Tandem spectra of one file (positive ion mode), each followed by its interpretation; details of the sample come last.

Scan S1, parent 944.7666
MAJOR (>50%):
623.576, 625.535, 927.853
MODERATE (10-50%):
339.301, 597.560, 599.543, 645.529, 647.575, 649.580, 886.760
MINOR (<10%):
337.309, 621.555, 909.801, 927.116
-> Ion formula probably C61H102NO6+. Eluted at 26.6 min.

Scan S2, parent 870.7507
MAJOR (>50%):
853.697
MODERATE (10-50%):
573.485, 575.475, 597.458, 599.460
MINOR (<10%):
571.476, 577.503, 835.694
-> Ion formula probably C55H100NO6+. Some main peaks are unassigned, so the spectrum may be mixed. Eluted at 26.8 min.

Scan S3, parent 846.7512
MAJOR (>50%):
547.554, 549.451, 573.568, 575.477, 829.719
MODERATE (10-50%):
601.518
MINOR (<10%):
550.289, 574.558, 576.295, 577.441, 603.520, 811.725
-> Ion formula C53H100NO6+; adduct and structure open. Eluted at 27.1 min.

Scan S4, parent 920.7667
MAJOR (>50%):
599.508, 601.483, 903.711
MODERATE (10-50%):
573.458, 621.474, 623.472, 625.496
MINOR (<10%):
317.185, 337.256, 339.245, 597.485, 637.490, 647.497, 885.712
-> Ion formula C59H102NO6+; adduct and structure open. Eluted at 26.7 min.

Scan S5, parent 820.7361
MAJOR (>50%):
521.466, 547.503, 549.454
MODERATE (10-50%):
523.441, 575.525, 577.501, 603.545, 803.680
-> Ion formula probably C51H98NO6+. Eluted at 27.1 min.

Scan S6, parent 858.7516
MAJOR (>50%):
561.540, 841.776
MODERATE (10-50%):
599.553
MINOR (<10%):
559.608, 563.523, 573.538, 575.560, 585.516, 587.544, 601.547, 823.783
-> Ion formula probably C54H100NO6+. Eluted at 27.0 min.

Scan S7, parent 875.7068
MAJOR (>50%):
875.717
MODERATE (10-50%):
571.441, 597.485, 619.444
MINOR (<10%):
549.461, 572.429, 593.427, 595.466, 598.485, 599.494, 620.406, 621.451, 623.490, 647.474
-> Ion formula probably C55H96NaO6+. This scan alone may not settle the call. Eluted at 27.0 min.

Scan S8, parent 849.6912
MAJOR (>50%):
569.493 [C38H65O3+], 621.547
MODERATE (10-50%):
595.515
MINOR (<10%):
547.502, 567.507, 570.479, 571.519, 573.532, 593.507, 599.544, 622.526, 623.538
-> Ion formula probably C53H94NaO6+. Eluted at 26.7 min.

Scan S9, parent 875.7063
MAJOR (>50%):
875.709 [C55H96NaO6+ precursor]
MODERATE (10-50%):
573.487 [C37H65O4+], 595.469, 599.502 [C39H67O4+], 621.485
MINOR (<10%):
95.085 [C7H11+], 263.237 [C18H31O+], 303.229 [C18H32NaO2+], 574.490, 593.454, 596.472, 597.484, 600.507, 622.488
-> Ion formula probably C55H96NaO6+. Eluted at 26.7 min.

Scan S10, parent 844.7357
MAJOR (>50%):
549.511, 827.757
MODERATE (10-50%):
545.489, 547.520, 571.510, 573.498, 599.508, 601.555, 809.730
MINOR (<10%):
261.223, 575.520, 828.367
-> Ion formula probably C53H98NO6+. Eluted at 26.8 min.

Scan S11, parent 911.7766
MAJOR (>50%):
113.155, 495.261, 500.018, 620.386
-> Ion formula probably C57H103N2O6+. Another ion of the same compound would help confirm this. Eluted at 26.8 min.

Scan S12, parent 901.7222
MAJOR (>50%):
597.560 [C41H73O2+], 621.582 [C40H77O4+], 645.576 [C40H78NaO4+]
MODERATE (10-50%):
598.557, 599.562, 619.574, 646.553 [C41H74O5+•]
MINOR (<10%):
327.242, 575.576 [C39H75O2+], 620.721, 622.552, 623.572 [C41H76NaO2+], 647.562, 883.884
-> Likely formula C57H98O6 ([M+Na]+, ion C57H98NaO6+). Likely class: Glycerolipids. This scan alone may not settle the call. Confidence 0.91. Eluted at 27.1 min.

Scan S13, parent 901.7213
MAJOR (>50%):
901.724 [C57H98NaO6+ precursor]
MODERATE (10-50%):
599.503 [C39H67O4+], 621.485, 622.488
MINOR (<10%):
95.085 [C7H11+], 109.101 [C8H13+], 263.237 [C18H31O+], 303.229 [C18H32NaO2+], 597.487 [C39H65O4+], 600.507, 601.519 [C39H69O4+], 619.470, 620.470, 623.500
-> Ion formula probably C57H98NaO6+. Eluted at 26.8 min.

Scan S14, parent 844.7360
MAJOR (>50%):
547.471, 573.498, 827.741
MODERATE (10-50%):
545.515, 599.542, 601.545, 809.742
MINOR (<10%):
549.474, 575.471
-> Ion formula C53H98NO6+; adduct and structure open. This scan alone may not settle the call. Eluted at 26.6 min.

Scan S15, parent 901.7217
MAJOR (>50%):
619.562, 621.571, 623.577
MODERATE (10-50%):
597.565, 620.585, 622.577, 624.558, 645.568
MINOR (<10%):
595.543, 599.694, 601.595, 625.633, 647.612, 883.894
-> Ion formula C57H98NaO6+; adduct and structure open. This scan alone may not settle the call. Eluted at 26.9 min.

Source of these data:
Species: Homo sapiens
Acquired on: LTQ Velos ETD
Sample: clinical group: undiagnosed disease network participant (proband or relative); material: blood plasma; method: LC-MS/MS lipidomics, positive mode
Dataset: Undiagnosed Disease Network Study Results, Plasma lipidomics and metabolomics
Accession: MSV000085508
